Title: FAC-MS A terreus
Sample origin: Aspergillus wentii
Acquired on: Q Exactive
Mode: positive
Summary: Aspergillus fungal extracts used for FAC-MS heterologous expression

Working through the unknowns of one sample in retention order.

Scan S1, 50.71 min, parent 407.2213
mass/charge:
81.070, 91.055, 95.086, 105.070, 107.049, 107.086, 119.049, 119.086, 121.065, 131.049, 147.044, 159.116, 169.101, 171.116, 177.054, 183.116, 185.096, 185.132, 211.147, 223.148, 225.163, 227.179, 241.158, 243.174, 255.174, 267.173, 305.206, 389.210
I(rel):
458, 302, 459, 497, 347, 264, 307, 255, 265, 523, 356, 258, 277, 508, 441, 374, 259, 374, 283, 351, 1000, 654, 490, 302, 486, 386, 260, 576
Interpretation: By mass alone: 171.116 C13H15+, 169.101 C13H13+, 159.116 C12H15+, 121.065 C8H9O+, 119.086 C9H11+, 107.086 C8H11+, 107.049 C7H7O+, 105.070 C8H9+, 95.086 C7H11+.

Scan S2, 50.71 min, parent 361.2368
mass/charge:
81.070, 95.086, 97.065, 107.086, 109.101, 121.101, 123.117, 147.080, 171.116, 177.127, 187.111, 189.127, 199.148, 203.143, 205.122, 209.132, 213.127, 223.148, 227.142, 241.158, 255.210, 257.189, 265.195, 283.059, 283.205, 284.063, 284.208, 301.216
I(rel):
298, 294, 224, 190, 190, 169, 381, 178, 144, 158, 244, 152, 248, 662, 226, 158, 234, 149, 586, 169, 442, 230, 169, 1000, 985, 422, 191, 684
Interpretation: By mass alone: 171.116 C13H15+, 123.117 C9H15+, 121.101 C9H13+, 109.101 C8H13+, 107.086 C8H11+, 97.065 C6H9O+, 95.086 C7H11+.

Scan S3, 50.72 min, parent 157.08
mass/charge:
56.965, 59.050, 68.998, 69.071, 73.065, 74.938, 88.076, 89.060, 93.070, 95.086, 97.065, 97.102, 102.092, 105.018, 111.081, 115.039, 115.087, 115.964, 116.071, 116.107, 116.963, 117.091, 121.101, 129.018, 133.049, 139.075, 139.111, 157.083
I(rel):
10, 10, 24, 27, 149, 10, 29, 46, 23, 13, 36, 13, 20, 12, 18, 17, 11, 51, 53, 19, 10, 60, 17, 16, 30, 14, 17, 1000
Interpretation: By mass alone: 97.102 C7H13+.

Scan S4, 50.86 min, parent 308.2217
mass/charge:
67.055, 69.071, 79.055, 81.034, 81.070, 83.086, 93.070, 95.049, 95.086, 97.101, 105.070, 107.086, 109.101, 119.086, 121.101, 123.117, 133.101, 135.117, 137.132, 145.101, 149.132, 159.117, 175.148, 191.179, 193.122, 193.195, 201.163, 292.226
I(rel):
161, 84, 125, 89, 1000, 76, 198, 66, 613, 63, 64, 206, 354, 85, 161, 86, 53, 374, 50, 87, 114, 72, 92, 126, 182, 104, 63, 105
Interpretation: By mass alone: 159.117 C12H15+, 149.132 C11H17+, 145.101 C11H13+, 135.117 C10H15+, 133.101 C10H13+, 123.117 C9H15+, 121.101 C9H13+, 119.086 C9H11+, 109.101 C8H13+, 107.086 C8H11+, 105.070 C8H9+, 97.101 C7H13+, 95.086 C7H11+, 95.049 C6H7O+, 93.070 C7H9+.

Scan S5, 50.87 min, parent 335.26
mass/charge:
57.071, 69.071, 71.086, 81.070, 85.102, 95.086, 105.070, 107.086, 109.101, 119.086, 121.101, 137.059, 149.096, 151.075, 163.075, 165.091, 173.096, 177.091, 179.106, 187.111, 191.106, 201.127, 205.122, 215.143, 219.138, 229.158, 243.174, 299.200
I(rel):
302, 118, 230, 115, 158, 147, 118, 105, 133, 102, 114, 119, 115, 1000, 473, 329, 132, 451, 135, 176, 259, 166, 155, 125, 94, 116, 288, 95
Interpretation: By mass alone: 121.101 C9H13+, 119.086 C9H11+, 109.101 C8H13+, 107.086 C8H11+, 105.070 C8H9+.

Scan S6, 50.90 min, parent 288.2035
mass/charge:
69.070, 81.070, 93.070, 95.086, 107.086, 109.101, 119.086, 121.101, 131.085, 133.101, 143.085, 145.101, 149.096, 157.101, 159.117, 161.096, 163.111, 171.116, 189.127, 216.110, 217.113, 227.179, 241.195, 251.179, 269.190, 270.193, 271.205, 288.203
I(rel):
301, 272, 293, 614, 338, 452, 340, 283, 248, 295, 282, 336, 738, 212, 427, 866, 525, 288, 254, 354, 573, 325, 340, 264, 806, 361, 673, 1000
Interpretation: By mass alone: 163.111 C11H15O+, 149.096 C10H13O+, 133.101 C10H13+, 121.101 C9H13+, 119.086 C9H11+, 109.101 C8H13+, 107.086 C8H11+, 95.086 C7H11+, 93.070 C7H9+.

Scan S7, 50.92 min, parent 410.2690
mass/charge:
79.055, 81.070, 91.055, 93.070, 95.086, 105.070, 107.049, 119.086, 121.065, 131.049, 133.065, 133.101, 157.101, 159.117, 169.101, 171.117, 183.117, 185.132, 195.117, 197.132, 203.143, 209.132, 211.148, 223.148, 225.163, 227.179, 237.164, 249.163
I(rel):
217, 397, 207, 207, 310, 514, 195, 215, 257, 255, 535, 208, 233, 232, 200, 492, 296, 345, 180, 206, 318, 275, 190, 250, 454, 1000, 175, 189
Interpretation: By mass alone: 171.117 C13H15+, 169.101 C13H13+, 159.117 C12H15+, 157.101 C12H13+, 133.101 C10H13+, 121.065 C8H9O+, 119.086 C9H11+, 107.049 C7H7O+, 105.070 C8H9+, 95.086 C7H11+.

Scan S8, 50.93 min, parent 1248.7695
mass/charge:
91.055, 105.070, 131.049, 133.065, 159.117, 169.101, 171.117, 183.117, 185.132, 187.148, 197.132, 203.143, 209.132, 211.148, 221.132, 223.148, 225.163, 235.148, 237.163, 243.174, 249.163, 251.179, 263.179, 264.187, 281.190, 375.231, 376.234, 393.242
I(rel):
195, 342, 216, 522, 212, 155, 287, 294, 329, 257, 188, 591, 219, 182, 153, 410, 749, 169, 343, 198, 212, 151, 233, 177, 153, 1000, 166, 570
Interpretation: By mass alone: 171.117 C13H15+, 169.101 C13H13+, 159.117 C12H15+, 105.070 C8H9+.

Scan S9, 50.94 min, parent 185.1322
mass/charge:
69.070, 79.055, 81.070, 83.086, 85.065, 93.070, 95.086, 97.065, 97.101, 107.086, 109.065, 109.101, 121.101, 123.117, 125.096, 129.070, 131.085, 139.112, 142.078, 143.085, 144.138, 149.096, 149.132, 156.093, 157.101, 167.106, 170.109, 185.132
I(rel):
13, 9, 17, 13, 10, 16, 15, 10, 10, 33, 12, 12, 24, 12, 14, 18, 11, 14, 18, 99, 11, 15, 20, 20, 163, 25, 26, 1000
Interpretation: By mass alone: 157.101 C12H13+, 143.085 C11H11+, 131.085 C10H11+, 129.070 C10H9+, 109.101 C8H13+, 107.086 C8H11+, 97.101 C7H13+, 95.086 C7H11+.

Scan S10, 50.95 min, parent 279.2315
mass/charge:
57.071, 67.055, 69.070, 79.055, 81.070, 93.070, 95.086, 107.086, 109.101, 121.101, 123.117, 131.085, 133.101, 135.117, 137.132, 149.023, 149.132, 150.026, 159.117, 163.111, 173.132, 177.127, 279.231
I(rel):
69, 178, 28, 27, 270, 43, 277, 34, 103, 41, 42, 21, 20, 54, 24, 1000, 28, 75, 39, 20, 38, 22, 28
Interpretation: By mass alone: 135.117 C10H15+, 109.101 C8H13+, 95.086 C7H11+.

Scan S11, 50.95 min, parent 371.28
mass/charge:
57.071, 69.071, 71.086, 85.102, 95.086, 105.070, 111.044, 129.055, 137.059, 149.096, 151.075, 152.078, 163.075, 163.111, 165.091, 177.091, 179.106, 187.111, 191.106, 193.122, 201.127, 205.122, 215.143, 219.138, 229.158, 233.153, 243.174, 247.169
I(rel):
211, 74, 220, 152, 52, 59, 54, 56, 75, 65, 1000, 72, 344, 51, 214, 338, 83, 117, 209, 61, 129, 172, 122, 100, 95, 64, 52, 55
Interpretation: By mass alone: 165.091 C10H13O2+, 163.111 C11H15O+, 151.075 C9H11O2+, 149.096 C10H13O+, 137.059 C8H9O2+, 129.055 C6H9O3+, 111.044 C6H7O2+, 105.070 C8H9+, 95.086 C7H11+.

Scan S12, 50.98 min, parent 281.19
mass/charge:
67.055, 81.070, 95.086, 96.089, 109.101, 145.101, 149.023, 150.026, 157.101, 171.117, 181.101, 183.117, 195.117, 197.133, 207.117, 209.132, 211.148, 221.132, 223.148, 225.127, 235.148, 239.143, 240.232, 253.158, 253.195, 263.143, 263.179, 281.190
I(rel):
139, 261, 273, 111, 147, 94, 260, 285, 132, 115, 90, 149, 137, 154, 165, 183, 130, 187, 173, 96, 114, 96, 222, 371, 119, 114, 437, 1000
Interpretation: By mass alone: 171.117 C13H15+, 157.101 C12H13+, 145.101 C11H13+, 109.101 C8H13+, 95.086 C7H11+.

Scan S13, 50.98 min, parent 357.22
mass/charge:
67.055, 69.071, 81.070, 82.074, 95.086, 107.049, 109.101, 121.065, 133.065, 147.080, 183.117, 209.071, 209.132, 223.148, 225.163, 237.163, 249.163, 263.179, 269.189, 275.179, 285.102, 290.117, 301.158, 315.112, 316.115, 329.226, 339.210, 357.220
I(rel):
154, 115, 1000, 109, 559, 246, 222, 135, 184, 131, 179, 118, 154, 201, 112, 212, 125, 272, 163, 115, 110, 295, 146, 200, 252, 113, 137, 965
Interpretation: By mass alone: 121.065 C8H9O+, 109.101 C8H13+, 107.049 C7H7O+, 95.086 C7H11+.

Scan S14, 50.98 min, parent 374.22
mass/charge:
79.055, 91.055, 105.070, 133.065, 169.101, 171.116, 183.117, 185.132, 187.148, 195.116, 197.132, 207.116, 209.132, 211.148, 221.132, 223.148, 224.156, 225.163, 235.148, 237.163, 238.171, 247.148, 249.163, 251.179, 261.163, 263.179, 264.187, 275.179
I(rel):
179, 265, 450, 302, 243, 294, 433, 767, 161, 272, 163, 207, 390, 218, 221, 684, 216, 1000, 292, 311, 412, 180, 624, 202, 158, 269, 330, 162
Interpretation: By mass alone: 171.116 C13H15+, 169.101 C13H13+, 105.070 C8H9+, 91.055 C7H7+. Possible markers: 91.055 (benzyl or tropylium).

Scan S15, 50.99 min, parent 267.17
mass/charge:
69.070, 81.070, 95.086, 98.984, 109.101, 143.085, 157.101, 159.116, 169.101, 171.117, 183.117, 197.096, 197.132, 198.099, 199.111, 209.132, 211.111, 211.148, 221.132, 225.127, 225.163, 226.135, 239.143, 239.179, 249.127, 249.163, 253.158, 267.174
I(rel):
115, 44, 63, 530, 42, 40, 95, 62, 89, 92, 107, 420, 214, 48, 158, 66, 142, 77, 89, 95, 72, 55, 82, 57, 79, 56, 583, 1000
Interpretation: By mass alone: 171.117 C13H15+, 159.116 C12H15+, 157.101 C12H13+, 143.085 C11H11+, 109.101 C8H13+, 95.086 C7H11+.
